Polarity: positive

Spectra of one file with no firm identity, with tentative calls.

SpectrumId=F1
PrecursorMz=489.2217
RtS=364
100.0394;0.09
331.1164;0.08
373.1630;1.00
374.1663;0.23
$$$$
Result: Best ion formula, uncertain: C24H28F3N6O2+.
Peaks: 100.0394 C4H6NO2+; 331.1164 C17H14F3N4+; 373.1630 C20H20F3N4+
Ranked candidates for C24H27F3N6O2 [M+H]+: 0.12 C=C1CCC(NC(=O)CNC(C)=O)c2ccc(Nc3ncc(C(F)(F)F)c(NC4CCC4)n3)cc21; 0.88 something else

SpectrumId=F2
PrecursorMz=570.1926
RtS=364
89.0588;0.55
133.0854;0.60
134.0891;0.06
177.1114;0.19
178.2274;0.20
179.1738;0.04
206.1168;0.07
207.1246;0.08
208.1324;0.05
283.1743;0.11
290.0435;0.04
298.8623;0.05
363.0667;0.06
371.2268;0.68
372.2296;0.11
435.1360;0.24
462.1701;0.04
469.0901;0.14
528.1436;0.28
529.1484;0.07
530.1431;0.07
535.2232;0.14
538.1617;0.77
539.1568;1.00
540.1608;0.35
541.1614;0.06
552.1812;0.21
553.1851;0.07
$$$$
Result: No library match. No confident formula. Mass differences fit H2O to 552.1812. Fragments with one fitting formula: 133.0854 C6H13O3+. Possible markers: 133.0854 (polyethylene glycol unit).

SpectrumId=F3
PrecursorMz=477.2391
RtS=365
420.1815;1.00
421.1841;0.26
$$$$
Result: C29H29N6O+; most likely C29H28N6O as [M+H]+. No structure assigned.
Peaks: 420.1815 C26H22N5O+
Ranked candidates for C29H28N6O [M+H]+: 0.30 CC(C)CNc1nc(-c2cccc3ncccc23)cn2c(-c3ccc(C(=O)NC4CC4)cc3)cnc12; 0.03 CC(C)CNc1cc(-c2cccc3ncccc23)nn2c(-c3ccc(C(=O)NC4CC4)cc3)cnc12; 0.67 something else

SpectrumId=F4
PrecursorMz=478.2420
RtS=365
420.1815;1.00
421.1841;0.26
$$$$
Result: C29H29N6O+; most likely C29H28N6O as [M+H]+. No structure assigned. The selected precursor is its M+1 isotope peak.

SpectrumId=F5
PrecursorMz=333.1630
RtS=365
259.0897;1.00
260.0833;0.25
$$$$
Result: C18H25N2O2S+; most likely C18H24N2O2S as [M+H]+. No structure assigned.
Peaks: 259.0897 C14H15N2OS+

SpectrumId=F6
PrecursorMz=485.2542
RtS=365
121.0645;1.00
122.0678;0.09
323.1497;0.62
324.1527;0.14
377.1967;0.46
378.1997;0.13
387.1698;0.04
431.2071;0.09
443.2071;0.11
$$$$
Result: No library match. No confident formula. Mass differences fit C3H6 to 443.2071. Fragments with one fitting formula: 121.0645 C8H9O+.

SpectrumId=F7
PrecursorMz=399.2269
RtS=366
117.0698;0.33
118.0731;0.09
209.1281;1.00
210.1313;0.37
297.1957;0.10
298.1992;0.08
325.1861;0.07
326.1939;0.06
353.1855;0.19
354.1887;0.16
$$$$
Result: Ion formula C23H31N2O4+; adduct and structure open.
Peaks: 117.0698 C9H9+; 209.1281 C11H17N2O2+; 297.1957 C19H25N2O+; 353.1855 C21H25N2O3+
Ranked candidates: 0.30 ramipril, CCOC(=O)C(CCc1ccccc1)NC(C)C(=O)N1C(C(=O)O)CC2CCCC21 as [M+H-H2O]+; 0.07 ramipril dioxopiperazine, CCOC(=O)C(CCc1ccccc1)N1C(=O)C2CC3CCCC3N2C(=O)C1C as [M+H]+; 0.07 Zabicipril, CCOC(=O)C(CCc1ccccc1)NC(C)C(=O)N1C2CCC(CC2)C1C(=O)O as [M+H-H2O]+; 0.56 something else

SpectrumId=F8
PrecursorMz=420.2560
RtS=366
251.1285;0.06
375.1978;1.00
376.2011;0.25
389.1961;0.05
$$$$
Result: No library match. Ranked ion formulas (unconfirmed): C24H38NO3S+ (44% of fragment height). Mass differences fit C2H7N to 375.1978.
